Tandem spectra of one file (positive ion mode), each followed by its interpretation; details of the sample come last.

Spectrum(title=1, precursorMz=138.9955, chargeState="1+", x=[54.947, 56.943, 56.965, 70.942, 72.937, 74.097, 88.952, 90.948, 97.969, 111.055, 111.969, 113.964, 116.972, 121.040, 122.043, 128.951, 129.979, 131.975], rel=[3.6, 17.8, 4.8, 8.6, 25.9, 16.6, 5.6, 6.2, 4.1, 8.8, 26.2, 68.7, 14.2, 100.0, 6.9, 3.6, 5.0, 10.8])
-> Likely inorganic or metal-containing ion. (p = 0.80). Retention time: 5.1 min.

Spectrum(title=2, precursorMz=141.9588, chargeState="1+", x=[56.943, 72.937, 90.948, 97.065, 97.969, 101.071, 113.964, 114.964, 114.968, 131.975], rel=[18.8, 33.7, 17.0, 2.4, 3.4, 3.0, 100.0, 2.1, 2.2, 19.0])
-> Likely inorganic or metal-containing ion. (p = 0.80). Retention time: 5.1 min.

Spectrum(title=3, precursorMz=269.2587, chargeState="1+", x=[57.070, 61.040, 67.055, 69.070, 71.086, 73.040, 81.070, 83.086, 95.086, 97.065, 97.101, 109.101, 111.117, 123.081, 133.101, 184.100, 226.253, 269.259], rel=[13.6, 20.2, 12.8, 28.1, 15.7, 72.4, 21.2, 36.8, 24.5, 10.7, 23.3, 17.0, 17.4, 16.0, 14.0, 9.7, 11.6, 100.0], annotation=["C4H9+", "", "C5H7+", "C5H9+", "C5H11+", "C2H5N2O+", "C6H9+", "C6H11+", "C7H11+", "C6H9O+", "C7H13+", "C8H13+", "C8H15+", "C8H11O+", "C10H13+", "", "C15H32N+", "C16H33N2O+ precursor"])
-> Ion C16H33N2O+, likely [M+H]+ of C16H32N2O; structure open. (p = 0.76). Retention time: 5.1 min.

Spectrum(title=4, precursorMz=253.2275, chargeState="1+", x=[55.055, 57.070, 69.070, 73.040, 81.070, 83.086, 95.086, 97.101, 109.101, 137.097, 141.103, 154.159, 155.118, 193.196, 210.222, 211.225, 212.237, 253.228], rel=[5.0, 5.5, 10.5, 6.3, 4.6, 9.1, 5.0, 4.6, 5.2, 4.6, 5.1, 23.2, 8.6, 5.8, 69.6, 13.8, 5.5, 100.0], annotation=["C4H7+", "C4H9+", "C5H9+", "C2H5N2O+", "C6H9+", "C6H11+", "C7H11+", "C7H13+", "C8H13+", "C9H13O+", "C7H13N2O+", "C10H20N+", "C8H15N2O+", "C14H25+", "C14H28N+", "", "", "C15H29N2O+ precursor"])
-> Best ion formula, uncertain: C15H29N2O+. (p = 0.68). Retention time: 5.2 min.

Spectrum(title=5, precursorMz=315.1229, chargeState="1+", x=[105.034, 149.060, 150.063], rel=[14.7, 100.0, 11.1], annotation=["C7H5O+ benzoyl", "C9H9O2+", ""])
-> [M+H]+ of C18H18O5, probably Diethylene glycol dibenzoate, O=C(OCCOCCOC(=O)c1ccccc1)c1ccccc1. (p = 0.84). Retention time: 5.2 min.
Candidates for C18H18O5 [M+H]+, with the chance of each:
  Diethylene glycol dibenzoate, O=C(OCCOCCOC(=O)c1ccccc1)c1ccccc1, p=0.84
  something else, p=0.16

Spectrum(title=6, precursorMz=295.2268, chargeState="1+", x=[57.070, 60.045, 69.070, 71.086, 80.948, 81.070, 83.086, 85.101, 90.977, 95.086, 97.101, 109.101, 111.117, 149.133, 158.964, 232.923, 254.284, 277.216], rel=[24.5, 17.9, 35.6, 16.6, 40.0, 17.8, 39.2, 17.5, 100.0, 34.6, 41.1, 20.9, 17.0, 23.7, 32.3, 20.6, 21.5, 19.5], annotation=["C4H9+", "", "C5H9+", "C5H11+", "", "C6H9+", "C6H11+", "C6H13+", "", "C7H11+", "C7H13+", "C8H13+", "C8H15+", "C11H17+", "", "", "", "C18H29O2+"])
-> Composition C18H31O3+; not identified further. (p = 1.00). Retention time: 5.3 min.

Spectrum(title=7, precursorMz=379.2822, chargeState="1+", x=[55.055, 73.065, 81.070, 90.977, 109.101, 113.060, 316.859, 321.218, 337.003, 355.416, 379.282], rel=[6.1, 19.7, 10.0, 17.3, 10.1, 5.8, 7.0, 6.8, 6.5, 6.0, 100.0], annotation=["C4H7+", "C4H9O+", "C6H9+", "", "C8H13+", "C6H9O2+", "", "", "", "", "C21H40NaO4+ precursor"])
-> A weak lead: MG 18:1, C21H40O4, [M+Na]+. (p = 0.52). Retention time: 5.3 min.

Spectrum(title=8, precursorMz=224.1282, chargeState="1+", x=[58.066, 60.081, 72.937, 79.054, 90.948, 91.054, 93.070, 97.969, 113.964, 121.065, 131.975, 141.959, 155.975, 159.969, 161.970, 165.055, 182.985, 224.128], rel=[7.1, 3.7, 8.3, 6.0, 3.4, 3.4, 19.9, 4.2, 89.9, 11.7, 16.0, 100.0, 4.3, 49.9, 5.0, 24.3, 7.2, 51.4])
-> Composition C12H18NO3+; not identified further. A better scan would help confirm this. Much of the strong signal is not assigned to this ion. Retention time: 5.3 min.

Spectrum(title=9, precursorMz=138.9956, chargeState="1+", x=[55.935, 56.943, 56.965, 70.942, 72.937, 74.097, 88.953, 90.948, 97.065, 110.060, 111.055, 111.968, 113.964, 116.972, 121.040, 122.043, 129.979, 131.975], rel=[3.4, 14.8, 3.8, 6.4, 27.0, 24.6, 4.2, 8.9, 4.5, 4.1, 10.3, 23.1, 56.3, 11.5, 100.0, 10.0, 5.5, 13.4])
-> Likely inorganic or metal-containing ion. (p = 0.80). Retention time: 5.3 min.

Spectrum(title=10, precursorMz=391.2461, chargeState="1+", x=[57.070, 71.086, 90.977, 149.024, 150.027, 167.034, 391.246], rel=[9.9, 15.0, 2.1, 100.0, 8.1, 9.9, 15.3], annotation=["C4H9+", "C5H11+", "", "C8H5O3+", "", "C8H7O4+", "C21H36NaO5+ precursor"])
-> Best ion formula, uncertain: C21H36NaO5+. Another ion of the same compound would help confirm this. (p = 0.79). Retention time: 5.3 min.

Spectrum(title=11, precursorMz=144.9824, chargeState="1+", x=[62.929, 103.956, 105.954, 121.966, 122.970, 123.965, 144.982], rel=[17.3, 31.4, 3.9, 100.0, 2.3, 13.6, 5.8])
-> Likely inorganic or metal-containing ion. (p = 0.80). Retention time: 5.4 min.

Spectrum(title=12, precursorMz=315.1228, chargeState="1+", x=[71.086, 88.076, 90.977, 95.086, 99.081, 105.034, 106.086, 149.060, 150.063, 255.232, 279.232], rel=[5.4, 4.1, 3.1, 2.1, 2.5, 18.0, 8.8, 100.0, 11.8, 2.4, 2.7], annotation=["C5H11+", "", "", "", "", "C7H5O+ benzoyl", "", "C9H9O2+", "", "", ""])
-> [M+H]+ of C18H18O5, probably Diethylene glycol dibenzoate, O=C(OCCOCCOC(=O)c1ccccc1)c1ccccc1. (p = 0.81). Retention time: 5.4 min.
Candidates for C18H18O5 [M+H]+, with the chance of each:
  Diethylene glycol dibenzoate, O=C(OCCOCCOC(=O)c1ccccc1)c1ccccc1, p=0.81
  something else, p=0.19

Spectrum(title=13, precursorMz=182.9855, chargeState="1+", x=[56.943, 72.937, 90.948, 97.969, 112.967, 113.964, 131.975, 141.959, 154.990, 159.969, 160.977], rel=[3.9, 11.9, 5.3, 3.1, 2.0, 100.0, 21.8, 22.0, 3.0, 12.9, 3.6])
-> Likely inorganic or metal-containing ion. (p = 0.80). Retention time: 5.5 min.

Spectrum(title=14, precursorMz=194.1179, chargeState="1+", x=[58.066, 60.045, 89.060, 93.070, 107.086, 108.961, 109.959, 113.964, 130.017, 131.951, 131.975, 133.086, 135.044, 135.117, 153.949, 171.959, 172.978, 194.118], rel=[18.9, 5.0, 23.9, 5.0, 5.5, 4.6, 24.5, 12.5, 7.4, 4.6, 5.1, 6.8, 52.9, 33.4, 5.9, 4.5, 5.0, 100.0], annotation=["C3H8N+", "C2H6NO+", "", "C7H9+", "C8H11+", "", "", "", "", "", "", "", "C8H7O2+", "C10H15+", "", "", "", "C11H16NO2+ precursor"])
-> Best ion formula, uncertain: C11H16NO2+. (p = 0.52). Retention time: 5.5 min.
Candidates, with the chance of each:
  (4-carboxyphenyl)methyl-trimethylazanium, C[N+](C)(C)Cc1ccc(C(=O)O)cc1 as [M]+, p=0.25
  1,3-Benzodioxolylbutanamine, CCC(N)Cc1ccc2c(c1)OCO2 as [M+H]+, p=0.08
  something else, p=0.67

Spectrum(title=15, precursorMz=343.1541, chargeState="1+", x=[105.034, 106.037, 163.075, 164.079], rel=[72.2, 5.5, 100.0, 11.9], annotation=["C7H5O+", "", "C10H11O2+", ""])
-> Tentatively Di(propylene glycol) dibenzoate, CC(COCC(C)OC(=O)c1ccccc1)OC(=O)c1ccccc1 (C20H22O5, [M+H]+). Likely class: Benzene and substituted derivatives. (p = 0.61). Retention time: 5.5 min.
Candidates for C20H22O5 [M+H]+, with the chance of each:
  Di(propylene glycol) dibenzoate, CC(COCC(C)OC(=O)c1ccccc1)OC(=O)c1ccccc1, p=0.61
  2-(2-benzoyloxypropoxy)propyl benzoate, CC(COC(=O)c1ccccc1)OCC(C)OC(=O)c1ccccc1, p=0.11
  3-(3-benzoyloxypropoxy)propyl benzoate, O=C(OCCCOCCCOC(=O)c1ccccc1)c1ccccc1, p=0.10
  2-(1-benzoyloxypropan-2-yloxy)propyl benzoate, CC(COC(=O)c1ccccc1)OC(C)COC(=O)c1ccccc1, p=0.09
  something else, p=0.09

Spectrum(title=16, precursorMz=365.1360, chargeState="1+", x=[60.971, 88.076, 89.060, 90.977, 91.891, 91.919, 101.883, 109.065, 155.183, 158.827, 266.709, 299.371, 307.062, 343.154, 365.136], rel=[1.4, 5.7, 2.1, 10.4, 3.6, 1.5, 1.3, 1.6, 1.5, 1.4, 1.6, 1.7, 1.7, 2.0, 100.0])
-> Best ion formula, uncertain: C20H22NaO5+. A better scan would help confirm this. Retention time: 5.5 min.

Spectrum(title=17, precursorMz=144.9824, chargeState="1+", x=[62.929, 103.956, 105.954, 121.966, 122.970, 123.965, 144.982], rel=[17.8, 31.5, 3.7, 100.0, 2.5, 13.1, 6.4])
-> Likely inorganic or metal-containing ion. (p = 0.80). Retention time: 5.6 min.

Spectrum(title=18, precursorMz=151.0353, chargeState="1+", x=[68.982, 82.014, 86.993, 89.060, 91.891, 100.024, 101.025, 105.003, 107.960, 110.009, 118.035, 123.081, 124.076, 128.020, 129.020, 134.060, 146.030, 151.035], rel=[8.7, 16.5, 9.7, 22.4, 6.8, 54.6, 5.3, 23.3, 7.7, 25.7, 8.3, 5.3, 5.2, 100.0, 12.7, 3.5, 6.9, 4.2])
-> Reads as magnesium adduct ion (MgC5H7N2O2+). (p = 0.79). Retention time: 5.6 min.

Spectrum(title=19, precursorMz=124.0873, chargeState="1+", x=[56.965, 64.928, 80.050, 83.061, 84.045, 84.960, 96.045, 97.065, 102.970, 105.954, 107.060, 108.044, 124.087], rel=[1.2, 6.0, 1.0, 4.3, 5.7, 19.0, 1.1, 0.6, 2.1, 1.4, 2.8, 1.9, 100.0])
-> Best ion formula, uncertain: C6H10N3+. The call may need more than this one scan. Retention time: 5.6 min.

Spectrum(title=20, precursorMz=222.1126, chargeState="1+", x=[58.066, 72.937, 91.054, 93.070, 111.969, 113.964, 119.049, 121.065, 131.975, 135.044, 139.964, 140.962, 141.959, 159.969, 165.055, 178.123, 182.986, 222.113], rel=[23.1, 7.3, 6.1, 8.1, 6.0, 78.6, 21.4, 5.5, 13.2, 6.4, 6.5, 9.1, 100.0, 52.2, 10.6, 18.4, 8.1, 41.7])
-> Best ion formula, uncertain: C12H16NO3+. Much of the strong signal is not assigned to this ion. Retention time: 5.6 min.

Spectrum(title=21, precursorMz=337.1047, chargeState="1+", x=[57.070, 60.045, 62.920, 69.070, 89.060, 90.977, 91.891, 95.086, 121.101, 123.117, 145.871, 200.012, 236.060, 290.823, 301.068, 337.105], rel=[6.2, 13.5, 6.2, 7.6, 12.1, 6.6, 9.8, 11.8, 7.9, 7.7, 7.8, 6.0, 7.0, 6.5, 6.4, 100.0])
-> Best ion formula, uncertain: C18H18NaO5+. A better scan would help confirm this. Retention time: 5.6 min.

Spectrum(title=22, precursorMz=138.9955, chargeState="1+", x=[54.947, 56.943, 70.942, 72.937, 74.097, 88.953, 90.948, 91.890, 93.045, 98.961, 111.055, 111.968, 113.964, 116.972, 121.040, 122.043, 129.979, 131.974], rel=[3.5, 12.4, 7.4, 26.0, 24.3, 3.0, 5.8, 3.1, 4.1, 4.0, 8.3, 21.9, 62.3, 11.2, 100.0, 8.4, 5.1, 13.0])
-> Likely inorganic or metal-containing ion. (p = 0.80). Retention time: 5.7 min.

Spectrum(title=23, precursorMz=360.1807, chargeState="1+", x=[105.034, 106.037, 163.075, 164.079], rel=[32.8, 2.5, 100.0, 11.3], annotation=["C7H5O+", "", "C10H11O2+", ""])
-> Tentatively Di(propylene glycol) dibenzoate, CC(COCC(C)OC(=O)c1ccccc1)OC(=O)c1ccccc1 (C20H22O5, [M+NH4]+). Likely class: Benzene and substituted derivatives. (p = 0.63). Retention time: 5.7 min.
Candidates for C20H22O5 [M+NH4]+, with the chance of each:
  Di(propylene glycol) dibenzoate, CC(COCC(C)OC(=O)c1ccccc1)OC(=O)c1ccccc1, p=0.63
  2-(2-benzoyloxypropoxy)propyl benzoate, CC(COC(=O)c1ccccc1)OCC(C)OC(=O)c1ccccc1, p=0.14
  2-(1-benzoyloxypropan-2-yloxy)propyl benzoate, CC(COC(=O)c1ccccc1)OC(C)COC(=O)c1ccccc1, p=0.06
  3-(3-benzoyloxypropoxy)propyl benzoate, O=C(OCCCOCCCOC(=O)c1ccccc1)c1ccccc1, p=0.04
  something else, p=0.13

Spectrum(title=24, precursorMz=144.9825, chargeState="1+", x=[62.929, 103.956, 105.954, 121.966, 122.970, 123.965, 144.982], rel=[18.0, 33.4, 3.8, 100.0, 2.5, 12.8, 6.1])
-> Likely inorganic or metal-containing ion. (p = 0.80). Retention time: 5.7 min.

Spectrum(title=25, precursorMz=295.2270, chargeState="1+", x=[57.070, 67.055, 69.070, 80.948, 81.070, 82.945, 83.086, 90.977, 93.070, 95.049, 95.086, 107.086, 109.101, 133.101, 135.117, 151.112, 158.964, 277.216], rel=[21.4, 32.4, 42.9, 50.2, 28.1, 17.8, 26.8, 100.0, 29.5, 21.1, 30.4, 30.2, 23.3, 26.0, 24.5, 28.1, 29.8, 68.2], annotation=["C4H9+", "C5H7+", "C5H9+", "", "C6H9+", "", "C6H11+", "", "C7H9+", "C6H7O+", "C7H11+", "C8H11+", "C8H13+", "C10H13+", "C10H15+", "C10H15O+", "", "C18H29O2+"])
-> Ion C18H31O3+, likely [M+H]+ of C18H30O3; structure open. (p = 0.74). Retention time: 5.7 min.

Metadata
Source: Homo sapiens
Mass spectrometer: Q Exactive
Study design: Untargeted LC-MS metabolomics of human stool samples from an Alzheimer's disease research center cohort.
Material: stool
Project: U19 Stanford ADRC Samples
